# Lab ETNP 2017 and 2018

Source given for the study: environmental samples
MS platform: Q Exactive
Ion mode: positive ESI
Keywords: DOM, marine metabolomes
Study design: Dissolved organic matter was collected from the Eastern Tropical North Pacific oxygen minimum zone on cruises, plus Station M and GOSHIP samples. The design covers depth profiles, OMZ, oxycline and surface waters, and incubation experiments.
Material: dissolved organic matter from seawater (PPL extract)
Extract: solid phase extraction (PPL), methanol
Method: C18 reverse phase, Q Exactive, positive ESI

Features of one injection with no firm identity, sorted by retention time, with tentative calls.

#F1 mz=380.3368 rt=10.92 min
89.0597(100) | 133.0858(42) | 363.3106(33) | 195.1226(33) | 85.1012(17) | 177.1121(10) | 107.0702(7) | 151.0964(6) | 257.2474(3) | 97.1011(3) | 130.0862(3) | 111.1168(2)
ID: [M+NH4]+ of C20H42O5; probably 3,6,9,12-Tetraoxatetracosan-1-ol, CCCCCCCCCCCCOCCOCCOCCOCCO or a near isomer. Likely class: Organooxygen compounds.
Peaks:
m/z 363.3106 C20H43O5+ loss of NH3
m/z 195.1226 C8H19O5+
m/z 151.0964 C6H15O4+
m/z 107.0702 C4H11O3+
m/z 85.1012 C6H13+
Candidates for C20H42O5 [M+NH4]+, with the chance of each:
3,6,9,12-Tetraoxatetracosan-1-ol, CCCCCCCCCCCCOCCOCCOCCOCCO, p=0.83
2-[2-[2-[2-(3-methylundecoxy)ethoxy]ethoxy]ethoxy]ethanol, CCCCCCCCC(C)CCOCCOCCOCCOCCO, p=0.06
other, p=0.11

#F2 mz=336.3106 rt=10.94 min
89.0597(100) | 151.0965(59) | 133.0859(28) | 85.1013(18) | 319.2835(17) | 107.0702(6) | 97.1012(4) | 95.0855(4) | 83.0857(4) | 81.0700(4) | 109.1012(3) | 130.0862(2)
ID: [M+NH4]+ of C18H38O4; probably Triethylene Glycol Monododecyl Ether, CCCCCCCCCCCCOCCOCCOCCO or a near isomer.
Peaks:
m/z 319.2835 C18H39O4+ loss of NH3
m/z 151.0965 C6H15O4+
m/z 107.0702 C4H11O3+
m/z 97.1012 C7H13+
m/z 95.0855 C7H11+
m/z 85.1013 C6H13+
Candidates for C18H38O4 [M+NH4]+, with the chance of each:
Triethylene Glycol Monododecyl Ether, CCCCCCCCCCCCOCCOCCOCCO, p=0.72
2-[2-[2-(10-methylundecoxy)ethoxy]ethoxy]ethanol, CC(C)CCCCCCCCCOCCOCCOCCO, p=0.06
2-[2-[2-(3-methylundecoxy)ethoxy]ethoxy]ethanol, CCCCCCCCC(C)CCOCCOCCOCCO, p=0.05
2-[2-[2-(9-methylundecoxy)ethoxy]ethoxy]ethanol, CCC(C)CCCCCCCCOCCOCCOCCO, p=0.04
2-[2-[2-(5-methylundecoxy)ethoxy]ethoxy]ethanol, CCCCCCC(C)CCCCOCCOCCOCCO, p=0.03
other, p=0.10

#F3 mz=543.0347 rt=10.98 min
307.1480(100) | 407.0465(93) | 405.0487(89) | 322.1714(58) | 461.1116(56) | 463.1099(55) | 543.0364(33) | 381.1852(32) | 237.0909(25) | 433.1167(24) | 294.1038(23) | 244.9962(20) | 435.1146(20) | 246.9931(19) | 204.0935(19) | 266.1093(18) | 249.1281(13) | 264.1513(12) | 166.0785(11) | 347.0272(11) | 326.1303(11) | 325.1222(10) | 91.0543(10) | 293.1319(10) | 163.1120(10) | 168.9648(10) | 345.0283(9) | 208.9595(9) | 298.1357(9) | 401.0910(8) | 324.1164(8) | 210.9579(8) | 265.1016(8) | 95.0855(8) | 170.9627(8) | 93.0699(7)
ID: By mass alone: 163.1120 C11H15O+, 95.0855 C7H11+, 93.0699 C7H9+, 91.0543 C7H7+. No formula scored well. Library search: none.

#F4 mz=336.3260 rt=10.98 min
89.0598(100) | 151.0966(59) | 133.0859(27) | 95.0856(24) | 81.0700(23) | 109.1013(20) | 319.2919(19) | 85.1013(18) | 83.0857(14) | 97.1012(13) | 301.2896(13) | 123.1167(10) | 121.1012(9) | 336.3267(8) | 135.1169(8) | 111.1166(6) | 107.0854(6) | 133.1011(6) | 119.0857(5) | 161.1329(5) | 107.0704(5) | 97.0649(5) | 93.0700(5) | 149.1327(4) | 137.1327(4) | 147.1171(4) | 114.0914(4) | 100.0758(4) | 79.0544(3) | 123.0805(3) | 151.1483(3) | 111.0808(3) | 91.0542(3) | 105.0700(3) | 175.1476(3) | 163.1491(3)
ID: The ion is C22H42NO+. May be an in-source fragment. Much of the strong signal is not assigned to this ion.

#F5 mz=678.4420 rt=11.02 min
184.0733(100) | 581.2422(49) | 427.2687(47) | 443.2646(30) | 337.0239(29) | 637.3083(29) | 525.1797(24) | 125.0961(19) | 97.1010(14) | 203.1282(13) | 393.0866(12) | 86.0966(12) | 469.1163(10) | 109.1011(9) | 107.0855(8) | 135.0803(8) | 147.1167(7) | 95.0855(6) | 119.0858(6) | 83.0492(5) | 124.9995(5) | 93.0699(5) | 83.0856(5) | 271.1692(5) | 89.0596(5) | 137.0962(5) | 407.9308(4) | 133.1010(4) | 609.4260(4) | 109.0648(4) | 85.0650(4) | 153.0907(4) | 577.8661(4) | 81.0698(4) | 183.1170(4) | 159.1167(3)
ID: By mass alone: 147.1167 C11H15+, 135.0803 C9H11O+, 125.0961 C8H13O+, 119.0858 C9H11+, 109.1011 C8H13+, 107.0855 C8H11+, 97.1010 C7H13+, 95.0855 C7H11+, 93.0699 C7H9+, 86.0966 C5H12N+, 83.0492 C5H7O+. No formula scored well. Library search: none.

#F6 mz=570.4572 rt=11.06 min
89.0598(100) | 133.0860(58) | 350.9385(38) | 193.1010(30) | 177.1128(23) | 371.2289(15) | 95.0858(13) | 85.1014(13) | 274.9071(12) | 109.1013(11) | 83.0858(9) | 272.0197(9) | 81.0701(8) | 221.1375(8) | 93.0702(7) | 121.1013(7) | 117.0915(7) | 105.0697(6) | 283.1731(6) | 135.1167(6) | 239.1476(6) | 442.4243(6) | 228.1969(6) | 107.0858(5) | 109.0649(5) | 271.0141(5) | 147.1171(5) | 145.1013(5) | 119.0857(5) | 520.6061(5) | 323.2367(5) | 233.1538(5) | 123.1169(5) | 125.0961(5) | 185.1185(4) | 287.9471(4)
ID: Best ion formula, uncertain: C29H64NO9+.
Peaks:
m/z 442.4243 C27H56NO3+
m/z 371.2289 C16H35O9+
m/z 233.1538 C15H21O2+
m/z 221.1375 C10H21O5+
m/z 193.1010 C15H13+
m/z 177.1128 C8H17O4+
m/z 147.1171 C11H15+
m/z 145.1013 C11H13+
m/z 135.1167 C10H15+
m/z 133.0860 C6H13O3+
m/z 125.0961 C8H13O+
m/z 123.1169 C9H15+
m/z 121.1013 C9H13+
m/z 119.0857 C9H11+
m/z 117.0915 C6H13O2+
m/z 109.1013 C8H13+
m/z 109.0649 C7H9O+
m/z 107.0858 C8H11+
m/z 105.0697 C8H9+
m/z 95.0858 C7H11+
m/z 93.0702 C7H9+
m/z 89.0598 C4H9O2+
m/z 85.1014 C6H13+
m/z 83.0858 C6H11+
m/z 81.0701 C6H9+

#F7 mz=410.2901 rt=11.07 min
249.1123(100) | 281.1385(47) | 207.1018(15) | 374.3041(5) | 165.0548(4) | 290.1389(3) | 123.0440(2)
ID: Best ion formula, uncertain: C23H40NO5+. Another ion of the same compound would help confirm this. Much of the strong signal is not assigned to this ion.

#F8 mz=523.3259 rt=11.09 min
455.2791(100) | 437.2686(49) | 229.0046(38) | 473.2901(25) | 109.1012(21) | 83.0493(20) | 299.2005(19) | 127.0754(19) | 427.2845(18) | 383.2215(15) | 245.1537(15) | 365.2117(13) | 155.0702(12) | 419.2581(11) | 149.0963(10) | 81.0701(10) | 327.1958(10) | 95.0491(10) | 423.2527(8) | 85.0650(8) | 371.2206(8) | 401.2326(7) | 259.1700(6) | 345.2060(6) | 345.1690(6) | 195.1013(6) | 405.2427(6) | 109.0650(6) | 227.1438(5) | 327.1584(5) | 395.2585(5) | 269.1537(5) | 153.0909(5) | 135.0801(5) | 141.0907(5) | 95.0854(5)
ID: Likely formula C29H46O8 ([M+H]+, ion C29H47O8+).
Peaks:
m/z 473.2901 C28H41O6+ loss of CH6O2
m/z 455.2791 C28H39O5+ loss of CH8O3
m/z 437.2686 C28H37O4+ loss of CH10O4
m/z 427.2845 C27H39O4+ loss of C2H8O4
m/z 423.2527 C27H35O4+
m/z 419.2581 C28H35O3+
m/z 405.2427 C27H33O3+
m/z 395.2585 C26H35O3+
m/z 345.2060 C21H29O4+
m/z 299.2005 C20H27O2+
m/z 269.1537 C18H21O2+
m/z 259.1700 C17H23O2+
m/z 245.1537 C16H21O2+
m/z 227.1438 C16H19O+
m/z 195.1013 C11H15O3+
m/z 155.0702 C8H11O3+
m/z 153.0909 C9H13O2+
m/z 149.0963 C10H13O+
m/z 141.0907 C8H13O2+
m/z 135.0801 C9H11O+
m/z 127.0754 C7H11O2+
m/z 109.1012 C8H13+
m/z 109.0650 C7H9O+
m/z 95.0854 C7H11+
m/z 95.0491 C6H7O+
m/z 85.0650 C5H9O+
m/z 83.0493 C5H7O+
m/z 81.0701 C6H9+

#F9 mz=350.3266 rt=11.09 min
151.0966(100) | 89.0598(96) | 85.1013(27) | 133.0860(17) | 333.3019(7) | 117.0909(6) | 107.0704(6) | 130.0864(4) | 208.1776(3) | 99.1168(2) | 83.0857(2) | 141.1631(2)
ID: [M+NH4]+ of C19H40O4; a weak lead is 2-[2-(2-tridecoxyethoxy)ethoxy]ethanol, CCCCCCCCCCCCCOCCOCCOCCO or something close to it.
Peaks:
m/z 151.0966 C6H15O4+
m/z 117.0909 C6H13O2+
m/z 107.0704 C4H11O3+
m/z 85.1013 C6H13+
Candidates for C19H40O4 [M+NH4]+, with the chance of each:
2-[2-(2-tridecoxyethoxy)ethoxy]ethanol, CCCCCCCCCCCCCOCCOCCOCCO, p=0.55
2-[2-[2-(11-methyldodecoxy)ethoxy]ethoxy]ethanol, CC(C)CCCCCCCCCCOCCOCCOCCO, p=0.07
other, p=0.38

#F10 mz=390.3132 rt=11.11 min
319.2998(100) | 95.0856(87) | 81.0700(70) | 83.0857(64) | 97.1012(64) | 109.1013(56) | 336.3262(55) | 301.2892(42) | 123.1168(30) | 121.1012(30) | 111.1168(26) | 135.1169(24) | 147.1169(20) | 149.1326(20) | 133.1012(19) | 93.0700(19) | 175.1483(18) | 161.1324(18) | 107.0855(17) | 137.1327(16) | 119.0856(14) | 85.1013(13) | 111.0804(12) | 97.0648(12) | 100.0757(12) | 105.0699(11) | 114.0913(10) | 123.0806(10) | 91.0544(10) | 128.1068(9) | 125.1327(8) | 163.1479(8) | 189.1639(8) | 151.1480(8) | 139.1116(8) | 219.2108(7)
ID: By mass alone: 163.1479 C12H19+, 161.1324 C12H17+, 151.1480 C11H19+, 149.1326 C11H17+, 147.1169 C11H15+, 139.1116 C9H15O+, 137.1327 C10H17+, 135.1169 C10H15+, 133.1012 C10H13+, 128.1068 C7H14NO+, 125.1327 C9H17+, 123.1168 C9H15+, 123.0806 C8H11O+, 121.1012 C9H13+, 119.0856 C9H11+, 114.0913 C6H12NO+, 111.1168 C8H15+, 111.0804 C7H11O+, 109.1013 C8H13+, 107.0855 C8H11+, 105.0699 C8H9+, 100.0757 C5H10NO+, 97.1012 C7H13+, 97.0648 C6H9O+, 95.0856 C7H11+, 93.0700 C7H9+, 91.0544 C7H7+, 85.1013 C6H13+, 83.0857 C6H11+, 81.0700 C6H9+. No formula scored well. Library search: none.

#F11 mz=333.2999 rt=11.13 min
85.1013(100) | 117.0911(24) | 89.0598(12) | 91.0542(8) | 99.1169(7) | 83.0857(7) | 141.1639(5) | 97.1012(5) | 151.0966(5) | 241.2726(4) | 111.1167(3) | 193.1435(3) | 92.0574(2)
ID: [M+H]+ of C19H40O4; a weak lead is 2-[2-(2-tridecoxyethoxy)ethoxy]ethanol, CCCCCCCCCCCCCOCCOCCOCCO or something close to it.
Peaks:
m/z 151.0966 C6H15O4+
m/z 141.1639 C10H21+
m/z 117.0911 C6H13O2+
m/z 99.1169 C7H15+
m/z 97.1012 C7H13+
m/z 91.0542 C7H7+
m/z 85.1013 C6H13+
m/z 83.0857 C6H11+
Candidates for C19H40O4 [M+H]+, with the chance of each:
1-[1-(1-decoxypropan-2-yloxy)propan-2-yloxy]propan-2-ol, CCCCCCCCCCOCC(C)OCC(C)OCC(C)O, p=0.26
2-[2-(2-tridecoxyethoxy)ethoxy]ethanol, CCCCCCCCCCCCCOCCOCCOCCO, p=0.11
CC(CO)OCC(C)OCC(C)OC(C)(C)C(C)CC(C)(C)C, p=0.03
other, p=0.60

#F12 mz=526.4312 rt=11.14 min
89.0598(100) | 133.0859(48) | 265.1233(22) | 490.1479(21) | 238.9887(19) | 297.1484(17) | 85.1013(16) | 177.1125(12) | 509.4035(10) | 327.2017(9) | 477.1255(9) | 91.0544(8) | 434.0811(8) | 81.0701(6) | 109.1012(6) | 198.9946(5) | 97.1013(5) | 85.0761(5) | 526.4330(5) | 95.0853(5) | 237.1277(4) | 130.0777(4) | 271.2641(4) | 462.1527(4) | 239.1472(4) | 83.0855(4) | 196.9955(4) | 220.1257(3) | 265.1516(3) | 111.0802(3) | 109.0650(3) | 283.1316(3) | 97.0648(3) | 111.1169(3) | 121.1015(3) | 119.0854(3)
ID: Best ion formula, uncertain: C27H60NO8+.
Peaks:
m/z 526.4330 C27H60NO8+ precursor
m/z 509.4035 C27H57O8+ loss of NH3
m/z 327.2017 C14H31O8+
m/z 271.2641 C17H35O2+
m/z 109.1012 C8H13+
m/z 97.1013 C7H13+
m/z 95.0853 C7H11+
m/z 91.0544 C7H7+
m/z 85.1013 C6H13+
m/z 81.0701 C6H9+

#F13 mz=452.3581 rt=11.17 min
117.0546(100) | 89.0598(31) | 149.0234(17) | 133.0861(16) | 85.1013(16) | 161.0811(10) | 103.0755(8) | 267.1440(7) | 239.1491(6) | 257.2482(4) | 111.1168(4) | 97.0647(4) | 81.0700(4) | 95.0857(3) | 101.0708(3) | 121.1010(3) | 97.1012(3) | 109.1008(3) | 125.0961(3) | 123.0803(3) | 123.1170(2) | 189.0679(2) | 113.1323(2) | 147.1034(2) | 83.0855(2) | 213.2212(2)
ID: [M+NH4]+ of C23H46O7; a weak lead is CCCCCCCCCCCCOCCOCCOCCOCCOCC(=O)OC or something close to it.
Peaks:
m/z 267.1440 C11H23O7+
m/z 257.2482 C16H33O2+
m/z 239.1491 C10H23O6+
m/z 161.0811 C7H13O4+
m/z 133.0861 C6H13O3+
m/z 117.0546 C5H9O3+
m/z 103.0755 C5H11O2+
m/z 89.0598 C4H9O2+
m/z 85.1013 C6H13+
Candidates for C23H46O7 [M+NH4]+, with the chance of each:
CCCCCCCCCCCCOCCOCCOCCOCCOCC(=O)OC, p=0.59
other, p=0.41

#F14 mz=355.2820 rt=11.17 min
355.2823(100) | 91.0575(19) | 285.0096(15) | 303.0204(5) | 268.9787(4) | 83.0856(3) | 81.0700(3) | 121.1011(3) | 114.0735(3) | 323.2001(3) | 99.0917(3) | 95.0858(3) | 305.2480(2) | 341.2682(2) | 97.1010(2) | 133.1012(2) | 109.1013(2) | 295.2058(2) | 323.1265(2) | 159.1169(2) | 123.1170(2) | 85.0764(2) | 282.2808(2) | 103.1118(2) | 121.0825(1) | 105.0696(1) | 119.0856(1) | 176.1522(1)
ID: The ion is C19H40NaO4+. Another ion of the same compound would help confirm this.

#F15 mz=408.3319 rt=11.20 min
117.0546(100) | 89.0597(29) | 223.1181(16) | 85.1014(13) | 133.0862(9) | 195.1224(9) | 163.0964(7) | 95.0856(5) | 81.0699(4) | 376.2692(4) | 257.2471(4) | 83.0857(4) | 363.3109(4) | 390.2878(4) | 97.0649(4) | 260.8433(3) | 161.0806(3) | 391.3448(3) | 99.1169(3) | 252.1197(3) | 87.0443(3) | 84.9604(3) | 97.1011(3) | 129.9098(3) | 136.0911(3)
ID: [M+NH4]+ of C21H42O6; probably methyl 2-[2-[2-(2-dodecoxyethoxy)ethoxy]ethoxy]acetate, CCCCCCCCCCCCOCCOCCOCCOCC(=O)OC or a near isomer. Likely class: Carboxylic acids and derivatives.
Peaks:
m/z 257.2471 C16H33O2+
m/z 223.1181 C9H19O6+
m/z 195.1224 C8H19O5+
m/z 163.0964 C7H15O4+
m/z 117.0546 C5H9O3+
m/z 95.0856 C7H11+
m/z 85.1014 C6H13+
m/z 83.0857 C6H11+
m/z 81.0699 C6H9+
Candidates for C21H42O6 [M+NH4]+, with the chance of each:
methyl 2-[2-[2-(2-dodecoxyethoxy)ethoxy]ethoxy]acetate, CCCCCCCCCCCCOCCOCCOCCOCC(=O)OC, p=0.70
other, p=0.30
